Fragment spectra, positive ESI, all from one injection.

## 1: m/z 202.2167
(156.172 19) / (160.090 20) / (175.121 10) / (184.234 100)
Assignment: Best ion formula, uncertain: C12H28NO+. Much of the strong signal is not assigned to this ion. RT = 90.0 min

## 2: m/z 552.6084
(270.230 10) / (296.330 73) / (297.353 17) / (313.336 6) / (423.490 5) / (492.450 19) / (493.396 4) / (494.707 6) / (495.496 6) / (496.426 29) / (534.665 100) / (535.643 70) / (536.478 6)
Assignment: Best ion formula, uncertain: C37H78NO+. RT = 82.6 min

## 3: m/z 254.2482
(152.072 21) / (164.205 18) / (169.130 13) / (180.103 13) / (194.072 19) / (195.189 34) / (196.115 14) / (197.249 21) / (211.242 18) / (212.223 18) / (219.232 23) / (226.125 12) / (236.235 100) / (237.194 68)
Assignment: Best ion formula, uncertain: C16H32NO+. Much of the strong signal is not assigned to this ion. RT = 82.4 min

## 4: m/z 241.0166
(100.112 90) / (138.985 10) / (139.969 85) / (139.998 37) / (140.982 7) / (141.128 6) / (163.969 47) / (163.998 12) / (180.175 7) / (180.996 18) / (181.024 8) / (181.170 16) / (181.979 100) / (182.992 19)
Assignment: Reads as calcium adduct ion (CaC4H13N2O5S+). RT = 79.6 min

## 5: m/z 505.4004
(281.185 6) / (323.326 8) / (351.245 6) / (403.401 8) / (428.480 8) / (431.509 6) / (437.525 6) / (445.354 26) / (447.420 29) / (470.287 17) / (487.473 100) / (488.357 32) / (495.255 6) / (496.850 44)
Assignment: Best ion formula, uncertain: C30H53N2O4+. A better scan would help confirm this. Much of the strong signal is not assigned to this ion. RT = 85.1 min

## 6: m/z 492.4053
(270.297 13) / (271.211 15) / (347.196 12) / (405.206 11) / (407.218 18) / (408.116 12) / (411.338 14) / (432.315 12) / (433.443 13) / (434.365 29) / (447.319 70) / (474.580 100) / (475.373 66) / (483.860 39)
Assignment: Best ion formula, uncertain: C30H54NO4+. Much of the strong signal is not assigned to this ion. RT = 86.7 min

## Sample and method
Sample origin: Homo sapiens
Acquired on: LTQ Orbitrap Velos
Sample metadata: treatment: icMERS-CoV infection; method: lipidomics LC-MS/MS, positive mode, HSS T3, LTQ Orbitrap Velos; time: 24 h; material: primary lung fibroblasts
Project: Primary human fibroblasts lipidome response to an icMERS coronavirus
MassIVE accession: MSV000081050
